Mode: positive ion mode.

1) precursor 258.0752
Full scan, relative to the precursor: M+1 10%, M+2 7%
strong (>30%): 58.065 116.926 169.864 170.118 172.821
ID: The ion is C10H13KN5O+. Another ion of the same compound would help confirm this. Much of the strong signal is not assigned to this ion. Observed at 179 s. CE 60.

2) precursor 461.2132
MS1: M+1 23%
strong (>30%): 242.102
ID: [2M+Na]+ of C10H13N5O, probably Zeatin, CC(=CCNc1nc[nH]c2ncnc1-2)CO. Likely class: Imidazopyrimidines. Another ion of the same compound would help confirm this. (p = 0.86). Observed at 180 s. CE 60.

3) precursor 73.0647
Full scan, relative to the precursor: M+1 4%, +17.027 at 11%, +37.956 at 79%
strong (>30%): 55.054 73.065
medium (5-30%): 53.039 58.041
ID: Precursor loses H2O to 55.054. Ion C4H9O+, likely [M+H]+ of C4H8O; structure open. Likely class: Organooxygen compounds. (p = 0.95). Observed at 181 s. CE 60.
Chance of each structure for C4H8O [M+H]+: Butanone, CCC(C)=O: 0.29 | 2-methylpropanal, CC(C)C=O: 0.11 | none of these: 0.60

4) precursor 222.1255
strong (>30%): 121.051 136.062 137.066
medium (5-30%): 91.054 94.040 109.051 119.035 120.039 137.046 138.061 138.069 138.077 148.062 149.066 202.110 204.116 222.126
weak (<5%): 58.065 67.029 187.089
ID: Precursor loses H2O to 204.116. No confident formula. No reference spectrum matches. Observed at 186 s. CE 60.

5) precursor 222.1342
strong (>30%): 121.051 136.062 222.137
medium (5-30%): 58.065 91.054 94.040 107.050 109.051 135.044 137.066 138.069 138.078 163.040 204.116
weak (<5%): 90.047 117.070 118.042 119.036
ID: No confident formula. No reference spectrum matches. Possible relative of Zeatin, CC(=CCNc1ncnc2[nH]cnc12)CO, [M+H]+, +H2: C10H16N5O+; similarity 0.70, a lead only. The spectrum may be mixed. Observed at 187 s. CE 60.

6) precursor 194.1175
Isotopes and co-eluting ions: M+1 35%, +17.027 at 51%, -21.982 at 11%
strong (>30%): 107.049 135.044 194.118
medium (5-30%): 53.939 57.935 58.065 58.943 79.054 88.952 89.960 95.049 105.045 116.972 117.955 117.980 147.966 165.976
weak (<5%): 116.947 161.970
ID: Precursor loses C3H9N to 135.044. No confident formula. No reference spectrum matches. Observed at 189 s. CE 60.

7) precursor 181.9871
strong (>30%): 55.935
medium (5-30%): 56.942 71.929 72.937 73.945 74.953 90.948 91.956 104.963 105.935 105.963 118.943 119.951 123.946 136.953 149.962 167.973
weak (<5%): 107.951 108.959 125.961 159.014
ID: Likely inorganic or metal-containing ion. (p = 0.80) The spectrum may be mixed. Observed at 195 s. CE 60.

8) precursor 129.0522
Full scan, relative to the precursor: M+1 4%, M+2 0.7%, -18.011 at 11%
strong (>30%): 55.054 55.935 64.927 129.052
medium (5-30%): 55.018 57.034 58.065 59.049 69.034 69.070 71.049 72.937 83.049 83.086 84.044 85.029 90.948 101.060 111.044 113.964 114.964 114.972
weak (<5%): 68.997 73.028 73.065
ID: Ion C4H10NaO3+, likely [M+Na]+ of C4H10O3; structure open. Observed at 198 s. CE 60.

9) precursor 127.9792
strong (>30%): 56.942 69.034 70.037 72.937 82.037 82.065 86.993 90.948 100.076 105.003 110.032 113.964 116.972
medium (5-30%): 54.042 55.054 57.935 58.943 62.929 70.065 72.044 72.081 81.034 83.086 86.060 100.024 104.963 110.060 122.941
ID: No confident formula. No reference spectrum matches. The spectrum may be mixed. Observed at 199 s. CE 60.

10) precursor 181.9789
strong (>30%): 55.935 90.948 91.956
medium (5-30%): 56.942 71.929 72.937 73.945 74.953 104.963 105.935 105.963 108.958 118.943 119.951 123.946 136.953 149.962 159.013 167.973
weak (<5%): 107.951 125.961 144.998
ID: Likely inorganic or metal-containing ion. (p = 0.80) The spectrum may be mixed. Observed at 200 s. CE 60.

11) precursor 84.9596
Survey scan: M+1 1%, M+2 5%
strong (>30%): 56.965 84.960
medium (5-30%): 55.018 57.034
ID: Likely inorganic or metal-containing ion. (p = 0.80). Observed at 203 s. CE 60.

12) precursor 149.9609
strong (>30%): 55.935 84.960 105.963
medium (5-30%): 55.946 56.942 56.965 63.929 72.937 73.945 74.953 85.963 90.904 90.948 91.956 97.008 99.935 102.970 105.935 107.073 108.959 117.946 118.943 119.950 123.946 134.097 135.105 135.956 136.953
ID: Likely inorganic or metal-containing ion. (p = 0.80) The spectrum may be mixed. Observed at 204 s. CE 60.

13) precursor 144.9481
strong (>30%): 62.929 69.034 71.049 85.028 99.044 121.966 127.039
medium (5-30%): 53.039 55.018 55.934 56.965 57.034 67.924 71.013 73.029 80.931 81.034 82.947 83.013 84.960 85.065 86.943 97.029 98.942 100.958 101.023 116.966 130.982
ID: Likely inorganic or metal-containing ion. A better scan would help confirm this. (p = 0.78) The spectrum may be mixed. Observed at 205 s. CE 60.

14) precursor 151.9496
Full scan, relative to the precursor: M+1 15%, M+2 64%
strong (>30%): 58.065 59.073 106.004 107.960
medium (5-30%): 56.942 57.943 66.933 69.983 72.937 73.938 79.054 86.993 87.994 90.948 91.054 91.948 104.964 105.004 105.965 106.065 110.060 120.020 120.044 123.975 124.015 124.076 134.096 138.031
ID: Precursor loses CO2 to 107.960. No confident formula. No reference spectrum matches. Observed at 205 s. CE 60.

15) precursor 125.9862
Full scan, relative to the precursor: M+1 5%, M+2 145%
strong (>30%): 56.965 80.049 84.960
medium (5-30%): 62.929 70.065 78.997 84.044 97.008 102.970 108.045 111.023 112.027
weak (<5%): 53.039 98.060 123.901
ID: No confident formula. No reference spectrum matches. Observed at 205 s. CE 60.

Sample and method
Instrument: Thermo Q Exactive Orbitrap
Material: cytokinin standard mix
Run type: standard
Method: positive mode, data-dependent top5 MS2
Run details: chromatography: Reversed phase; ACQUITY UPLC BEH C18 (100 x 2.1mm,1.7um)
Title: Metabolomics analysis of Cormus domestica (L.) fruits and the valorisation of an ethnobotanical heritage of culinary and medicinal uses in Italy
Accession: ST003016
